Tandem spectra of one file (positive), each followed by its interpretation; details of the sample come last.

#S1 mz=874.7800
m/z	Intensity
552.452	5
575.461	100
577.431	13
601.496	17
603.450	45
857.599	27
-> Tentative composition C55H104NO6+. A better scan would help confirm this. Some main peaks are unassigned, so the spectrum may be mixed. tR 27.5 min.

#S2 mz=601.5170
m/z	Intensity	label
93.070	13	C7H9+
95.085	52	C7H11+
97.101	16	C7H13+
107.085	12	C8H11+
109.101	36	C8H13+
121.101	29	C9H13+
123.117	20	C9H15+
135.117	27	C10H15+
137.132	10	C10H17+
149.132	16	C11H17+
163.148	10	C12H19+
263.237	21	C18H31O+
265.252	16	C18H33O+
601.519	100	precursor
-> Tentative composition C39H69O4+. tR 27.6 min.

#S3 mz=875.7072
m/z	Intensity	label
573.419	10
575.464	11	C34H64NaO5+
593.424	11
595.436	97	C38H59O5+
596.419	8
597.451	99	C38H61O5+
598.437	8
619.428	100
620.431	7
621.432	24
857.692	6
-> The ion is C55H96NaO6+. A better scan would help confirm this. tR 26.8 min.

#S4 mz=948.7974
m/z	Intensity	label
603.549	100	C43H71O+
627.549	5	C45H71O+
647.538	8	C44H71O3+
649.517	11	C43H69O4+
651.529	5
931.747	28
-> Tentative composition C61H106NO6+. tR 27.4 min.

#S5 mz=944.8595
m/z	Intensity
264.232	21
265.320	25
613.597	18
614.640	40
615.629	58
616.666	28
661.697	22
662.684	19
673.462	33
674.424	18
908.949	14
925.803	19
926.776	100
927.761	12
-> Tentative composition C60H114NO6+. tR 27.7 min.

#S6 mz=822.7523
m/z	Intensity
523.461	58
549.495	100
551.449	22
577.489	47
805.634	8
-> Tentative composition C51H100NO6+. tR 27.5 min.

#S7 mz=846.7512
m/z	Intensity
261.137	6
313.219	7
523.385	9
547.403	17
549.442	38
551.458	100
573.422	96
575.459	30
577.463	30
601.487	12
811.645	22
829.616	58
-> The ion is C53H100NO6+. A better scan would help confirm this. Some main peaks are unassigned, so the spectrum may be mixed. tR 27.4 min.

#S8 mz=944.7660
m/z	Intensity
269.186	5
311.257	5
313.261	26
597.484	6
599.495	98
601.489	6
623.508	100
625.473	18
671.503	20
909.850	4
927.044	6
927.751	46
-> The ion is C61H102NO6+. tR 26.8 min.

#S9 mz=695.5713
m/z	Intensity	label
147.117	4	C11H15+
161.132	4	C12H17+
327.229	100	C20H32NaO2+
369.352	10	C27H45+
695.573	74	precursor
-> Probably CE 20:4, C47H76O2, as [M+Na]+. tR 28.0 min.

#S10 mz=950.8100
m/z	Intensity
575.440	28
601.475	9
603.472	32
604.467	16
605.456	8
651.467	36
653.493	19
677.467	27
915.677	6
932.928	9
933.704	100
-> Tentative composition C61H108NO6+. A better scan would help confirm this. Some main peaks are unassigned, so the spectrum may be mixed. tR 27.4 min.

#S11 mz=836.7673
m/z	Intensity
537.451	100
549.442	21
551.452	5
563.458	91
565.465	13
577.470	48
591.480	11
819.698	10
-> Tentative composition C52H102NO6+. A better scan would help confirm this. Some main peaks are unassigned, so the spectrum may be mixed. tR 27.7 min.

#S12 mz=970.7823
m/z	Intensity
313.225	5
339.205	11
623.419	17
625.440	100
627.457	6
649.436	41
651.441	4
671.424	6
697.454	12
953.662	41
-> Tentative composition C63H104NO6+. tR 26.7 min.

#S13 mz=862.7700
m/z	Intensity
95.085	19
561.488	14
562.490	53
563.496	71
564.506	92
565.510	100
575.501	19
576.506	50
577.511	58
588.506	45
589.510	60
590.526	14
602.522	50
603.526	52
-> Tentative composition C54H102NO6+. What was isolated is the M+2 isotope of that ion. tR 27.4 min.

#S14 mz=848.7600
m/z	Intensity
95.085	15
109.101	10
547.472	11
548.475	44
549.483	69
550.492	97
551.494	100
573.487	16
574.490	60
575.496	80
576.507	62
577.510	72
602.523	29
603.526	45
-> Tentative composition C53H100NO6+. What was isolated is the M+2 isotope of that ion. tR 27.1 min.

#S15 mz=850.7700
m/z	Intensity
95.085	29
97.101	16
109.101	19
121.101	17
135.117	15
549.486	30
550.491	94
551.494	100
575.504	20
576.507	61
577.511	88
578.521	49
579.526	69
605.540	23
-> Tentative composition C53H102NO6+. What was isolated is the M+2 isotope of that ion. tR 27.5 min.

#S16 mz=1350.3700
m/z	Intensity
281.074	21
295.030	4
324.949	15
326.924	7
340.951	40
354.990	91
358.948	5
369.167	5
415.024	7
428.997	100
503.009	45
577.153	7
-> Likely siloxane background ion. A better scan would help confirm this. tR 26.4 min.

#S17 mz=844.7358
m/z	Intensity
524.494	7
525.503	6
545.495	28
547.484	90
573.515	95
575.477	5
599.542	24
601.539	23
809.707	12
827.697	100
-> Tentative composition C53H98NO6+. tR 26.6 min.

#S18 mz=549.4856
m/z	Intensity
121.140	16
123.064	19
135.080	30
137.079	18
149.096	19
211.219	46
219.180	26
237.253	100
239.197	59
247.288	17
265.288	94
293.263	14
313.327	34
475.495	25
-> Low-mass fragments fit 149.096 C10H13O+. tR 27.6 min.

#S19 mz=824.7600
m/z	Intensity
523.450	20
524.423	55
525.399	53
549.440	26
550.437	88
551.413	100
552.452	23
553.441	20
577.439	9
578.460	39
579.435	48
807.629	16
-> Tentative composition C51H100NO6+. What was isolated is the M+2 isotope of that ion. tR 27.6 min.

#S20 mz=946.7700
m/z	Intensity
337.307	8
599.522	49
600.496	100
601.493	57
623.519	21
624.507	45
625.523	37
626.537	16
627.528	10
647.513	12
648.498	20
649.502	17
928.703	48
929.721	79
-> Tentative composition C61H102NO6+. What was isolated is the M+2 isotope of that ion. tR 26.4 min.

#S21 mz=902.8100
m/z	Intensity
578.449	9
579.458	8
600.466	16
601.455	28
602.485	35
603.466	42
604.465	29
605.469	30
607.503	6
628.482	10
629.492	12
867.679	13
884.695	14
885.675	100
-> Tentative composition C57H108NO6+. A better scan would help confirm this. Some main peaks are unassigned, so the spectrum may be mixed. tR 27.8 min.

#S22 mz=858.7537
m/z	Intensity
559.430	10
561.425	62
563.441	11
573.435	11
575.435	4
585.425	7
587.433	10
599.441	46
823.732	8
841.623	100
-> The ion is C54H100NO6+. A better scan would help confirm this. Some main peaks are unassigned, so the spectrum may be mixed. tR 26.9 min.

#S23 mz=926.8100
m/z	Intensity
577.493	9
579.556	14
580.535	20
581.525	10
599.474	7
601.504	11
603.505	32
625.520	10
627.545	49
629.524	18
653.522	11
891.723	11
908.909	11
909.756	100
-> Tentative composition C59H106NO6+. What was isolated is the M+2 isotope of that ion. tR 27.7 min.

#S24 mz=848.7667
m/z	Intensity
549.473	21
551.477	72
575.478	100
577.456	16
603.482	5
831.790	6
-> Tentative composition C53H102NO6+. A better scan would help confirm this. Some main peaks are unassigned, so the spectrum may be mixed. tR 27.7 min.

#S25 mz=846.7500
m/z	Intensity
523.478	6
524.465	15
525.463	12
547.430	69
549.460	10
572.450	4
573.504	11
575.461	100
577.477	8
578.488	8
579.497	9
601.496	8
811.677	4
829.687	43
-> Tentative composition C53H100NO6+. A better scan would help confirm this. tR 27.0 min.

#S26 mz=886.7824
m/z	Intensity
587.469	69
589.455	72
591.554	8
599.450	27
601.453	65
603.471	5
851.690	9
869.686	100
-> The ion is C56H104NO6+. A better scan would help confirm this. Some main peaks are unassigned, so the spectrum may be mixed. tR 27.4 min.

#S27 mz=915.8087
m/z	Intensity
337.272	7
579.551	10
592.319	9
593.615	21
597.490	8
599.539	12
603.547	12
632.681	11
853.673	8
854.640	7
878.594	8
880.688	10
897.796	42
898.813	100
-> Tentative composition C57H107N2O6+. This ion alone may not settle the call. tR 27.6 min.

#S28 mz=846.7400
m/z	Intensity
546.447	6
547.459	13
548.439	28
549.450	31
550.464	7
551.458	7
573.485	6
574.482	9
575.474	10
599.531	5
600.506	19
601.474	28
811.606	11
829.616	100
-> Tentative composition C53H98NO6+. What was isolated is the M+2 isotope of that ion. tR 26.7 min.

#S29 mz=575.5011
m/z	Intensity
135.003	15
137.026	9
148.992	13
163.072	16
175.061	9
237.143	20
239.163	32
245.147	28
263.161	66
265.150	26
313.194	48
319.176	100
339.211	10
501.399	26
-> The ion is C37H67O4+. A better scan would help confirm this. Some main peaks are unassigned, so the spectrum may be mixed. tR 27.6 min.

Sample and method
Organism: Homo sapiens
MS platform: LTQ Velos ETD
Sample: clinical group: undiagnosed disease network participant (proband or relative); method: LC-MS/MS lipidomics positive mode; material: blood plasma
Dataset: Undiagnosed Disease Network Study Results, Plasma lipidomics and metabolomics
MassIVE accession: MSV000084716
